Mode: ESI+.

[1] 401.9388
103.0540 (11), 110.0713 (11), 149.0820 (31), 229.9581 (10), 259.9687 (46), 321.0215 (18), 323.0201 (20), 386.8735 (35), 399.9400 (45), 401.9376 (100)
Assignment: Small ions: 103.0540 C8H7+. Formula: undetermined. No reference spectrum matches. Observed at 6.3 min.

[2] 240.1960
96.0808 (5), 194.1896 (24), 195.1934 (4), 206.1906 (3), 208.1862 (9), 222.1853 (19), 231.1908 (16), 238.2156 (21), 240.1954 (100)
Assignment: Ion formula probably C14H26NO2+. Observed at 6.3 min.

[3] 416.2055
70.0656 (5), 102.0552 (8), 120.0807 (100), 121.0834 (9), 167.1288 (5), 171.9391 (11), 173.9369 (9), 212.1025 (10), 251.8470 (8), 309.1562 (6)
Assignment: Small ions: 167.1288 C8H15N4+, 120.0807 C8H10N+, 102.0552 C4H8NO2+, 70.0656 C4H8N+. Commonly read as 120.0807 (phenylalanine immonium), though other structures fit. Formula: undetermined. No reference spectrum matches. Observed at 6.3 min.

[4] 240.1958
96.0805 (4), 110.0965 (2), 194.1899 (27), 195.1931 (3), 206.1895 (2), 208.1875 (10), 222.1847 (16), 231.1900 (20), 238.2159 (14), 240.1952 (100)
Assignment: Ion formula probably C14H26NO2+. Observed at 6.3 min.

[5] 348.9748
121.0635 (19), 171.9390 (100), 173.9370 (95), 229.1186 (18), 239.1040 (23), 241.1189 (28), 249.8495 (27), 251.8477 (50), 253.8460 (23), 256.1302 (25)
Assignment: Formula: undetermined. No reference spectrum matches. Observed at 6.3 min.

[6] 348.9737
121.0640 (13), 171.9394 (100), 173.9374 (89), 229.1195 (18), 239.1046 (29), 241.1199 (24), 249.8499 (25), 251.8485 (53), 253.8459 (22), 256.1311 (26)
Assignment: Formula: undetermined. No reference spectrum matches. Observed at 6.4 min.

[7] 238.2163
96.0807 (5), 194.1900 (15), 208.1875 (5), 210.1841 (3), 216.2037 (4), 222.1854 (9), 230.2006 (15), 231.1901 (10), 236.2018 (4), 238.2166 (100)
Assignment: Ion formula probably C15H28NO+. A better scan would help confirm this. Observed at 6.4 min.

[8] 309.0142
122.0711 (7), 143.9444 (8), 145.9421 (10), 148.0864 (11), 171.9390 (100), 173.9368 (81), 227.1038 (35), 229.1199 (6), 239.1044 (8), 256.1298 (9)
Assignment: Formula: undetermined. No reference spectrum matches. Observed at 6.4 min.

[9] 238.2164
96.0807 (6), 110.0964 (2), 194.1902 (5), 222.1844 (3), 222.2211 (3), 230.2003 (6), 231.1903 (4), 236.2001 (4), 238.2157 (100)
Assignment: Ion formula probably C15H28NO+. Observed at 6.4 min.

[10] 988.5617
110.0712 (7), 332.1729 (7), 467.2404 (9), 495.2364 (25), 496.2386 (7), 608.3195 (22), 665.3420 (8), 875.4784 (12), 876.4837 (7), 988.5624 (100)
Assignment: C50H74N11O10+; most likely C50H73N11O10 as [M+H]+. No structure assigned. Observed at 6.6 min.
Annotated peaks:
  m/z 110.0712 C5H8N3+
  m/z 988.5624 C50H74N11O10+ (precursor)

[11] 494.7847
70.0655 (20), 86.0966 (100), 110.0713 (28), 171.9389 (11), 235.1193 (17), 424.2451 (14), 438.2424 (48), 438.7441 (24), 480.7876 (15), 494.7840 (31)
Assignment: Small ions: 86.0966 C5H12N+, 70.0655 C4H8N+. Commonly read as 86.0966 (leucine or isoleucine immonium), 70.0655 (proline immonium), though other structures fit. Formula: undetermined. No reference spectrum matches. Observed at 6.6 min.

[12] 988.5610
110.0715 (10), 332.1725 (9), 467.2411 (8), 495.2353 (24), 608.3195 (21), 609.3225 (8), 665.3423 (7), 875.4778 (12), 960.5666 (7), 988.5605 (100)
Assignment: C50H74N11O10+; most likely C50H73N11O10 as [M+H]+. No structure assigned. Observed at 6.6 min.
Annotated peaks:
  m/z 110.0715 C5H8N3+
  m/z 960.5666 C49H74N11O9+ (loss of CO)
  m/z 988.5605 C50H74N11O10+ (precursor)

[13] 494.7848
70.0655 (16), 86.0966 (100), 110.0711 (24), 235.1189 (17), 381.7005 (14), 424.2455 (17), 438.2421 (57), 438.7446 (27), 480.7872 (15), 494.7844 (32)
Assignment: Small ions: 110.0711 C5H8N3+, 86.0966 C5H12N+, 70.0655 C4H8N+. Commonly read as 110.0711 (histidine immonium), 86.0966 (leucine or isoleucine immonium), 70.0655 (proline immonium), though other structures fit. Formula: undetermined. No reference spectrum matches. Observed at 6.6 min.

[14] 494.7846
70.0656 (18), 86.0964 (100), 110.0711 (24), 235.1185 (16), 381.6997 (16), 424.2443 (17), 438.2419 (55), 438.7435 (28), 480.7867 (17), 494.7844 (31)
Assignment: Small ions: 110.0711 C5H8N3+, 86.0964 C5H12N+, 70.0656 C4H8N+. Commonly read as 110.0711 (histidine immonium), 86.0964 (leucine or isoleucine immonium), 70.0656 (proline immonium), though other structures fit. Formula: undetermined. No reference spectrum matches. Observed at 6.6 min.

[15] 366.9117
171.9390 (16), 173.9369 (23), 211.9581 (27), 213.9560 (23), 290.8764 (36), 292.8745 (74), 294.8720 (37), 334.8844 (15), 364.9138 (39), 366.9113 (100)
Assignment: Reads as inorganic or metal-containing ion. Observed at 6.7 min.

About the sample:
Organism: Axinella (sponge)
Preparation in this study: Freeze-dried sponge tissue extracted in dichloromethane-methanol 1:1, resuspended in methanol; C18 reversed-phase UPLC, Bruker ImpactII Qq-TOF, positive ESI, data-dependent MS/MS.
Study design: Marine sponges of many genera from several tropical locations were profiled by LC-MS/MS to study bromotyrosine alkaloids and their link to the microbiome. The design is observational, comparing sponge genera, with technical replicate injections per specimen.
Setting: Solomon Islands
Method: C18 reversed phase, positive ESI, Bruker ImpactII Qq-TOF
Extract: dichloromethane-methanol (1:1)
Material: frozen sponge tissue
Data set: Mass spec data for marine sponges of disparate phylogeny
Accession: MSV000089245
